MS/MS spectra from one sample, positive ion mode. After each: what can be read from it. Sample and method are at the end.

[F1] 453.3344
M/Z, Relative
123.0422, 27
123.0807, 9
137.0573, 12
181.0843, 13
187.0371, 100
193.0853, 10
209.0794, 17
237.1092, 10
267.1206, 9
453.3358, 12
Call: Tentative composition C28H46NaO3+. Confidence 0.59. RT 10.0 min.
Fragment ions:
  453.3358: precursor
  193.0853: C9H14NaO3+
  187.0371: C9H8NaO3+
  181.0843: C8H14NaO3+
  137.0573: C6H10NaO2+
  123.0807: C8H11O+
  123.0422: C5H8NaO2+
Ranked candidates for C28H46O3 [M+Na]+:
  0.11 Cc1cc(O)c(C=O)c2c1OC(C)(CCCC(C)CCCC(C)CCCC(C)C)CC2
  0.06 CC(=CCC1=C(O)C(C)=C(C)C(=O)C1=O)CCCC(C)CCCC(C)CCCC(C)C
  0.05 Cc1c(O)cc2c(c1C)OC(C)(CCCC(C)CCCC(C)CCCC(C)C)CC2=O
  0.05 CC(=O)c1c(O)ccc2c1OC(C)(CCCC(C)CCCC(C)CCCC(C)C)CC2
  0.05 Cc1c(O)cc2c(c1C=O)OC(C)(CCCC(C)CCCC(C)CCCC(C)C)CC2
  0.68 other

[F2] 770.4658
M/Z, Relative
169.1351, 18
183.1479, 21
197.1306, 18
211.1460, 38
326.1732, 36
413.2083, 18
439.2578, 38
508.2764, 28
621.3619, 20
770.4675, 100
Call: Fragments with one fitting formula: 169.1351 C9H17N2O+. RT 4.0 min.

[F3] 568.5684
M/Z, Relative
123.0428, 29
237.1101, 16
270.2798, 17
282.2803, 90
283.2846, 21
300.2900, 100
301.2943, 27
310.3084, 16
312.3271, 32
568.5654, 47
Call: Tentative composition C36H74NO3+. A better scan would help confirm this. Confidence 0.76. RT 9.1 min.
Fragment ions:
  568.5654: precursor
  312.3271: C20H42NO+
  300.2900: C18H38NO2+
  282.2803: C18H36NO+
  270.2798: C17H36NO+

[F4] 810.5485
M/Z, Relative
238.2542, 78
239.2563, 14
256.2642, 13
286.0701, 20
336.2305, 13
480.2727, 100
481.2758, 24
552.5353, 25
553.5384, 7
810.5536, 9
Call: A weak lead: PI-Cer 35:1;O3, C41H80NO12P, [M+H]+. Confidence 0.51. RT 8.5 min.
Fragment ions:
  810.5536: precursor
  552.5353: C35H70NO3+
  480.2727: C22H43NO8P+
  336.2305: C16H35NO4P+
  286.0701: C8H17NO8P+
  256.2642: C16H34NO+
  238.2542: C16H32N+

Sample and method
Sample origin: Mus musculus
Instrument: maXis
Preparation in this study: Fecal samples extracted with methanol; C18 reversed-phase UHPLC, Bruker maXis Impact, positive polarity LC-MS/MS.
This injection: extract: methanol; material: feces; method: C18 RP-UHPLC, positive mode, maXis Impact
Project: SEED Mouse Fecal
Tags: mouse, fecal, SEED
Accession: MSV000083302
